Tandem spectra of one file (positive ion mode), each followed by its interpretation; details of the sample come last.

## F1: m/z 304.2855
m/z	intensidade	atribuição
88.0764	34	C4H10NO+
97.0638	12	C6H9O+
106.0748	10
116.0697	23	C5H10NO2+
118.0856	15	C5H12NO2+
169.1045	10
179.0941	11
210.2229	10
229.2389	11
256.2636	100	C16H34NO+ (loss of CH4O2)
257.2736	34
286.2707	19
287.2808	13
304.2845	39	precursor
ID: Tentative composition C17H38NO3+. Estimated probability 0.81. Retention 6.0 min.

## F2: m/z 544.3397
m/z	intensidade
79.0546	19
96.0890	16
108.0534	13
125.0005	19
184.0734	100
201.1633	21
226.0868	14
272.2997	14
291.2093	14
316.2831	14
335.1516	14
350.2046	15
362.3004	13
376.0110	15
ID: The ion is C28H51NO7P+. Retention 6.5 min.

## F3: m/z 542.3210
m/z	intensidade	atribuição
86.0947	18
104.1070	39	C5H14NO+
173.9152	13
174.1407	14
184.0722	100
185.0753	16
203.2010	14	C12H27O2+
258.1109	20
270.2466	13
299.1905	13
301.2087	12
483.2453	76	C23H41NaO7P+ (loss of C3H9N)
484.2445	25	C22H40NNaO7P+ (loss of C4H10)
528.3635	12
ID: Tentative composition C26H50NNaO7P+. Estimated probability 0.57. Retention 6.6 min.

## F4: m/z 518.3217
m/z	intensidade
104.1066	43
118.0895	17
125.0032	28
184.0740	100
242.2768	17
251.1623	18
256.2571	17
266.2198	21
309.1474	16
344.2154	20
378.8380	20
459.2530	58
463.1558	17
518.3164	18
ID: Tentative composition C24H50NNaO7P+. This scan alone may not settle the call. Retention 6.8 min.

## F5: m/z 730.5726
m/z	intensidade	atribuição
104.1247	14
163.1481	11	C12H19+
179.1874	11
184.0755	35	C12H10NO+
307.2982	25	C21H39O+
314.3278	12
337.2729	25	C21H37O3+
339.2901	100	C21H39O3+
340.2886	28
390.2731	21
392.2949	43	C27H38NO+
421.2382	15
589.5562	13	C39H73O3+
697.3096	17
ID: Tentative composition C41H81NO7P+. Estimated probability 0.71. Retention 6.9 min.

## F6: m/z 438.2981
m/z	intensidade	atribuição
79.9585	9
98.9859	21
115.0909	8
187.1393	9
225.0895	10
266.2856	100	C18H36N+
267.2863	21
283.9315	10
284.2940	32	C18H38NO+
302.9780	9
315.2374	10
321.1768	9
386.3117	14
438.3008	12	precursor
ID: Tentatively the lipid LPE O-16:1 (C21H44NO6P, [M+H]+). Estimated probability 0.57. Retention 6.9 min.

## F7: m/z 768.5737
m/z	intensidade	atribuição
162.1035	6
168.0671	10
184.0730	100	C5H15NO4P+
185.0766	11
249.1648	6	C19H21+
265.0081	6
330.1736	6
421.2332	6	C20H38O7P+
422.2372	8
510.1510	6
578.5294	6	C33H73NO4P+
627.5350	13
630.5380	9
707.5138	6
ID: Tentative composition C40H83NO10P+. Estimated probability 0.54. Retention 7.2 min.

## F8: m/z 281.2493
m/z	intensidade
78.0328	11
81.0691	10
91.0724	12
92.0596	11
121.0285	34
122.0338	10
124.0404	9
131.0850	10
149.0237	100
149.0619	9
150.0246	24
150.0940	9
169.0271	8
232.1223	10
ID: Tentative composition C18H33O2+. This scan alone may not settle the call. Some main peaks are unassigned, so the spectrum may be mixed. Retention 7.2 min.

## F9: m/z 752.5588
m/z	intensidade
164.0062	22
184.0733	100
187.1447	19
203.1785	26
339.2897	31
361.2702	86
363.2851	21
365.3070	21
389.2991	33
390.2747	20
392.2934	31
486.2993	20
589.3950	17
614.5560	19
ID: Tentative composition C43H79NO7P+. Retention 7.6 min.

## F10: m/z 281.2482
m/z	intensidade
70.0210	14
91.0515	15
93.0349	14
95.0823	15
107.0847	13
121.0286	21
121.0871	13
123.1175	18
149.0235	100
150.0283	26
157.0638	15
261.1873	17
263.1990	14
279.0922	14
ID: Tentative composition C18H33O2+. Some main peaks are unassigned, so the spectrum may be mixed. Retention 7.8 min.

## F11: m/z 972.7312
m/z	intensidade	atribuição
116.0719	9
180.0558	9
186.0776	10
264.2692	41	C18H34N+
290.0809	10	C18H12NO3+
605.5538	10
612.6027	25
613.6301	12	C43H81O+
630.6172	100	C42H80NO2+
631.6215	40
632.6272	14
648.6290	11	C42H82NO3+
954.7274	22	C54H100NO12+ (loss of H2O)
955.7201	19
ID: C54H102NO13+; most likely C54H101NO13 as [M+H]+. No structure assigned. Estimated probability 0.98. Retention 7.8 min.

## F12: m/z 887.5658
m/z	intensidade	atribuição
119.0943	12
123.0881	13
268.2812	14
283.0210	51	C8H12O9P+
341.3069	31	C21H41O3+
342.3039	23
358.2370	16
605.5549	12
627.5314	100	C41H71O4+
628.5402	38	C41H72O4+•
629.5507	47	C41H73O4+
629.6104	12
630.5569	25	C41H74O4+•
631.5756	15
ID: Probably PI 38:4, C47H83O13P, as [M+H]+. Estimated probability 0.74. Retention 8.0 min.

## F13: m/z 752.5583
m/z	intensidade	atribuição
104.1084	15
184.0744	100	C12H10NO+
247.2057	14	C17H27O+
337.2732	19	C21H37O3+
338.2796	14	C17H41NO3P+
339.2949	29
361.2726	37	C23H37O3+
363.2888	39	C23H39O3+
365.2985	14
389.3083	17	C28H39N+•
390.3051	14
393.3030	14	C27H39NO+•
416.2894	13	C22H43NO4P+
613.5519	15	C41H73O3+
ID: Tentative composition C43H79NO7P+. Estimated probability 0.74. Retention 8.1 min.

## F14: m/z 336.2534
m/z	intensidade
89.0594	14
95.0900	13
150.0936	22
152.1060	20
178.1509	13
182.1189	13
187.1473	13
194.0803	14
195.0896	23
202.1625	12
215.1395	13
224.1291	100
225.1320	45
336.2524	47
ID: The ion is C20H34NO3+. Retention 8.2 min.

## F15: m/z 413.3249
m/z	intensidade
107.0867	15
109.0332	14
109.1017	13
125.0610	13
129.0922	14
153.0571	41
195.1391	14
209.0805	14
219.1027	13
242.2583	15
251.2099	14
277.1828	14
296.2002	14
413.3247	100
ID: Fragments with one fitting formula: 109.1017 C8H13+. No confident formula. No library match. Retention 8.6 min.

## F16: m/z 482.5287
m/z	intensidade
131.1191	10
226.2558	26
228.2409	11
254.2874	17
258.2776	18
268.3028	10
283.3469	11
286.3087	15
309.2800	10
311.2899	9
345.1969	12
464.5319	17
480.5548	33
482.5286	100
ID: The ion is C32H68NO+. This scan alone may not settle the call. Retention 8.6 min.

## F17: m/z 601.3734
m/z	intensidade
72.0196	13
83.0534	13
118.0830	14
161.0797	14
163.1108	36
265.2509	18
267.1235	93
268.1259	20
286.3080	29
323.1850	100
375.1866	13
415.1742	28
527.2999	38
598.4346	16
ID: No confident formula. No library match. Retention 8.6 min.

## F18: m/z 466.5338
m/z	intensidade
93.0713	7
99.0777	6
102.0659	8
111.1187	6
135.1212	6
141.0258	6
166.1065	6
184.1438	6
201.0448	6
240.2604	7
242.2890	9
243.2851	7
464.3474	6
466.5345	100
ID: Tentative composition C32H68N+. This scan alone may not settle the call. Retention 8.6 min.

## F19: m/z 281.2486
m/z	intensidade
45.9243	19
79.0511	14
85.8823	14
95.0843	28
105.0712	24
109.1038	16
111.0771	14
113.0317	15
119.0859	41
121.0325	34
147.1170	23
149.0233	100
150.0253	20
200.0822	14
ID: No confident formula. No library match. Retention 8.7 min.

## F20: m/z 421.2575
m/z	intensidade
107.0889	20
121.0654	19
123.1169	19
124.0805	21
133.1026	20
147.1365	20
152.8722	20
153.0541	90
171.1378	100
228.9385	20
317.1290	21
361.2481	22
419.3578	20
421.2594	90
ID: Fragments with one fitting formula: 123.1169 C9H15+, 121.0654 C8H9O+. No confident formula. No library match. Retention 8.7 min.

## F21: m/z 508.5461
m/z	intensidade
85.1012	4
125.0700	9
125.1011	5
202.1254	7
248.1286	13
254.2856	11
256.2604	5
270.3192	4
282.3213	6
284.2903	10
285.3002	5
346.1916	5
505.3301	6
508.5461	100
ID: Tentative composition C34H70NO+. This scan alone may not settle the call. Retention 8.9 min.

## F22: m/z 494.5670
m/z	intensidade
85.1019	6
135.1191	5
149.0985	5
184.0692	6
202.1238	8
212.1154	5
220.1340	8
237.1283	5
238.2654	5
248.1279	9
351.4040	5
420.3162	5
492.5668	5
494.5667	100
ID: Tentative composition C34H72N+. Retention 9.1 min.

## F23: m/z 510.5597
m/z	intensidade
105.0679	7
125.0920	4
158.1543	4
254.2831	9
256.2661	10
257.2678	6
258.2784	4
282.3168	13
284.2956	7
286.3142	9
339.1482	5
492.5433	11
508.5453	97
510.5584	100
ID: Tentative composition C34H72NO+. This scan alone may not settle the call. Retention 9.3 min.

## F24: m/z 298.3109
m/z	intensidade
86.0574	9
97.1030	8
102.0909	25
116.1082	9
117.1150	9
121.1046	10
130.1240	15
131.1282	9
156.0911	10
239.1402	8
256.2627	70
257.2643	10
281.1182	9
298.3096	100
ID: C19H40NO+; most likely C19H39NO as [M+H]+. No structure assigned. Retention 9.4 min.

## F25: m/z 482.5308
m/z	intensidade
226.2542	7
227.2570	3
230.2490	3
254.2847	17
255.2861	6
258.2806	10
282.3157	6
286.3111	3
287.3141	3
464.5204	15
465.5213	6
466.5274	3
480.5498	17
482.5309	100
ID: Tentative composition C32H68NO+. This spectrum alone may not be enough to confirm it. Retention 9.6 min.

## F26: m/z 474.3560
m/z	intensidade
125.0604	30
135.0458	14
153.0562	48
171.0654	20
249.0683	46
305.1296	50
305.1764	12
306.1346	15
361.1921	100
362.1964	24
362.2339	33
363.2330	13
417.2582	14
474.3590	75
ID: Fragments with one fitting formula: 125.0604 C7H9O2+. No confident formula. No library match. Retention 9.9 min.

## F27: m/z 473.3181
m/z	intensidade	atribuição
147.1146	6
153.0578	13
229.1023	6	C18H13+
249.0697	41
250.0658	6
305.1317	73	C17H22O3P+
306.1355	10
307.1364	5
361.1946	100	C21H30O3P+
362.1970	29
362.2275	10
363.1968	8
417.2590	15
418.2557	7
ID: C29H46O3P+; most likely C29H45O3P as [M+H]+. No structure assigned. Estimated probability 0.90. Retention 9.9 min.
Possible structures for C29H45O3P [M+H]+ (probability): CC(C)(C)c1ccc(OP(C)(=O)Oc2ccc(C(C)(C)C)cc2C(C)(C)C)c(C(C)(C)C)c1 0.25 | bis(2,4-ditert-butylphenyl) methyl phosphite, COP(Oc1ccc(C(C)(C)C)cc1C(C)(C)C)Oc1ccc(C(C)(C)C)cc1C(C)(C)C 0.14 | Cc1cc(C(C)(C)C)c(OP(O)Oc2ccc(C(C)(C)C)cc2C(C)(C)C)c(C(C)(C)C)c1 0.11 | other 0.50

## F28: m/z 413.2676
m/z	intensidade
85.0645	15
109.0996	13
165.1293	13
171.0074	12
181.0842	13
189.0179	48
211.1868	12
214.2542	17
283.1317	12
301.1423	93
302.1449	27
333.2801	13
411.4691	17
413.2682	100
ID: [M+Na]+ of C24H38O4; a weak lead is Diisooctyl phthalate, CC(C)CCCCCOC(=O)c1ccccc1C(=O)OCCCCCC(C)C or something close to it. Retention 9.9 min.

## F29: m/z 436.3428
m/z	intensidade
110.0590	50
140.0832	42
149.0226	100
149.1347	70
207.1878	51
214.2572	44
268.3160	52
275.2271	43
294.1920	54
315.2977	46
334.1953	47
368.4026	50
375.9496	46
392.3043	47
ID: Tentative composition C26H46NO4+. Some main peaks are unassigned, so the spectrum may be mixed. Retention 10.0 min.

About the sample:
Organism listed for the study: Pseudomonas aeruginosa group
Instrument: maXis
Material: sputum (uncultured)
Data set: WinCF pH Experiments
Tags: cystic fibrosis
